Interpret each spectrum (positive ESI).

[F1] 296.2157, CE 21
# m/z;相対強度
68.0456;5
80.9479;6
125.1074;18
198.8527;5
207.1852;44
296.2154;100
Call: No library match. Tentative formulas, best first: C16H30N3S+, score 0.45. It comes off at 2.3 min.

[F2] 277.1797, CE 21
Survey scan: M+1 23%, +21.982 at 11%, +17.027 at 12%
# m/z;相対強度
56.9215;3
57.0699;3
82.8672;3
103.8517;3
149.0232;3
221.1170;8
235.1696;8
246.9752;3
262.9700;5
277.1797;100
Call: Ion formula probably C17H25O3+. A better scan would help confirm this. Estimated probability 0.83. It comes off at 2.3 min.
Annotated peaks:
  57.0699 = C4H9+
  149.0232 = C8H5O3+
  221.1170 = C13H17O3+ loss of C4H8
  235.1696 = C15H23O2+ loss of C2H2O
  277.1797 = C17H25O3+ precursor
Ranked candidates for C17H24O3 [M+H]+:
  3,5-Di-tert-butyl-4-hydroxycinnamic acid, (E)-, CC(C)(C)c1cc(C=CC(=O)O)cc(C(C)(C)C)c1O 0.08
  (3,6-ditert-butyl-2-formylphenyl) acetate, CC(=O)Oc1c(C(C)(C)C)ccc(C(C)(C)C)c1C=O 0.03
  other 0.89

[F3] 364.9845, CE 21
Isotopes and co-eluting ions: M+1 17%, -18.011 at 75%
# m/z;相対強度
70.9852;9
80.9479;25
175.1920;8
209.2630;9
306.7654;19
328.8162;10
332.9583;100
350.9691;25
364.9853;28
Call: Likely inorganic or metal-containing ion. Estimated probability 0.80. It comes off at 2.3 min.

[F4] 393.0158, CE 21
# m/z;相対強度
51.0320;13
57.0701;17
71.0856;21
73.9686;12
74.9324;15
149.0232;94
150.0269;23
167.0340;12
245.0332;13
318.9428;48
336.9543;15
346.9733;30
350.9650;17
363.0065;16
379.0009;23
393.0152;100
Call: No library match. No confident formula. Mass differences fit C2H6O to 346.9733, C4H8 to 336.9543. It comes off at 2.3 min.

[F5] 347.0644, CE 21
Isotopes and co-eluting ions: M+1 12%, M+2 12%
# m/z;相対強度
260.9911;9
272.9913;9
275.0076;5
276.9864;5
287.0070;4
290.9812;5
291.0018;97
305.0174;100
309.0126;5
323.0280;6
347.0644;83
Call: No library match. No confident formula. Mass differences fit C3H6 to 305.0174, C4H8 to 291.0018. It comes off at 2.3 min.

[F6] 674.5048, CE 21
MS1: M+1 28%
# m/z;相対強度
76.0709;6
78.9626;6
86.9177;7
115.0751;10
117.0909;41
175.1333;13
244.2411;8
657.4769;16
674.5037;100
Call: [M+NH4]+ of C33H68O12, probably PPG (11), CC(O)COC(C)COC(C)COC(C)COC(C)COC(C)COC(C)COC(C)COC(C)COC(C)COC(C)CO. Estimated probability 0.82. It comes off at 2.3 min.
Annotated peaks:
  115.0751 = C6H11O2+
  117.0909 = C6H13O2+
  175.1333 = C9H19O3+
  657.4769 = C33H69O12+ loss of NH3
  674.5037 = C33H72NO12+ precursor
Ranked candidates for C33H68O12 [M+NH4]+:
  PPG (11), CC(O)COC(C)COC(C)COC(C)COC(C)COC(C)COC(C)COC(C)COC(C)COC(C)COC(C)CO 0.82
  other 0.18

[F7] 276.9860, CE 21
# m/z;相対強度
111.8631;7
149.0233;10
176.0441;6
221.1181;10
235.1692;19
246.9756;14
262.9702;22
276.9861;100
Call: Likely inorganic or metal-containing ion. A better scan would help confirm this. Estimated probability 0.78. It comes off at 2.3 min.

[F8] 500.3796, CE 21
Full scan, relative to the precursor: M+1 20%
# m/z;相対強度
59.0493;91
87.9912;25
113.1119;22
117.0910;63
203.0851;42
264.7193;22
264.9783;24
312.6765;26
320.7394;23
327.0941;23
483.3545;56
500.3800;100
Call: The ion is C24H54NO9+. A better scan would help confirm this. It comes off at 2.3 min.

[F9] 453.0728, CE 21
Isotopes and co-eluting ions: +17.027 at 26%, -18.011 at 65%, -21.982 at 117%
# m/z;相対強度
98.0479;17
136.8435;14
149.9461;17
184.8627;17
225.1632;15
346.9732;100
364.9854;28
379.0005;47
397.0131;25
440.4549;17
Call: Likely inorganic or metal-containing ion. Estimated probability 0.80. It comes off at 2.4 min.

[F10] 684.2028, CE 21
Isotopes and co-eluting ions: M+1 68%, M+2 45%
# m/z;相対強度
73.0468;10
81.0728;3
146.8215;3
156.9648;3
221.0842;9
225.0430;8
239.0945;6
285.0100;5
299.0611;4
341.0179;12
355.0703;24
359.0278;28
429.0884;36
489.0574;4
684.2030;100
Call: Likely siloxane background ion. Estimated probability 0.95. It comes off at 2.3 min.

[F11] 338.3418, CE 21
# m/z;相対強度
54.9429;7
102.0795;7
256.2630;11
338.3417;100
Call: Ion formula probably C22H44NO+. It comes off at 2.3 min.

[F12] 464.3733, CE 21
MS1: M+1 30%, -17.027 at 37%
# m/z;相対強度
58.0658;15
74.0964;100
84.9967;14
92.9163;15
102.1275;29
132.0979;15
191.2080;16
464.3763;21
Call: Ion formula probably C28H50NO4+. Estimated probability 0.74. It comes off at 2.3 min.
Annotated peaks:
  58.0658 = C3H8N+
  74.0964 = C4H12N+
  102.1275 = C6H16N+
  464.3763 = C28H50NO4+ precursor

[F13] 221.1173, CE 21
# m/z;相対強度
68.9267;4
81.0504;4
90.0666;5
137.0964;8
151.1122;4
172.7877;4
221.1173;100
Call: The ion is C13H17O3+. A better scan would help confirm this. Estimated probability 0.96. The spectrum may be mixed. It comes off at 2.3 min.
Annotated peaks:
  137.0964 = C9H13O+ loss of C4H4O2
  151.1122 = C10H15O+ loss of C3H2O2
  221.1173 = C13H17O3+ precursor

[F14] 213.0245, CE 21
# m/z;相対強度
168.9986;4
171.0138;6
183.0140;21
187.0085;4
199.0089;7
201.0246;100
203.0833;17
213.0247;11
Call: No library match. Tentative formulas, best first: C6H13O4S2+, score 0.18; C9H10ClN2S+, score 0.11. Mass differences fit CH2O to 183.0140. It comes off at 2.3 min.

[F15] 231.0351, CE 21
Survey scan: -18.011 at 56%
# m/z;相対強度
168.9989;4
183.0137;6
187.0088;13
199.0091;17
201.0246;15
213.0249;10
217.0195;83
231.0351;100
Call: Likely metal adduct ion. Estimated probability 0.51. It comes off at 2.3 min.

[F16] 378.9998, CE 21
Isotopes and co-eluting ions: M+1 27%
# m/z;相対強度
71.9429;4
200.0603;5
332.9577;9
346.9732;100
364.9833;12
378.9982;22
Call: Likely inorganic or metal-containing ion. Estimated probability 0.80. It comes off at 2.3 min.

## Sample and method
Source: Homo sapiens; human cytomegalovirus
Acquired on: Thermo Orbitrap Exploris 240
Study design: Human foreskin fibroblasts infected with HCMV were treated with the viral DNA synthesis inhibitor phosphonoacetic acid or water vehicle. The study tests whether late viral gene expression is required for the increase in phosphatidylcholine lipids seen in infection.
This injection: time: 72 hours post infection; treatment: HCMV infection with vehicle (water); strain: primary human foreskin fibroblasts (HFF); method: positive mode, reversed phase C18; material: cultured primary fibroblast cells
Dataset: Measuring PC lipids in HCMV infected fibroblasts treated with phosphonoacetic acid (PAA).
